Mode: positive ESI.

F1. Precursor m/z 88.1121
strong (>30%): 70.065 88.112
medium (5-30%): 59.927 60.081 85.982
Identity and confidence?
Composition C5H14N+; not identified further. A better scan would help confirm this. The spectrum may be mixed. Retention 423 s. Energy setting: 57.

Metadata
Instrument: Thermo Q Exactive HF hybrid Orbitrap
Study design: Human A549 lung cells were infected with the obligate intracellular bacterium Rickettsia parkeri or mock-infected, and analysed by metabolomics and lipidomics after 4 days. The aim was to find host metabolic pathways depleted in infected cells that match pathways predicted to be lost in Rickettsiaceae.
Run type: blank
Dataset: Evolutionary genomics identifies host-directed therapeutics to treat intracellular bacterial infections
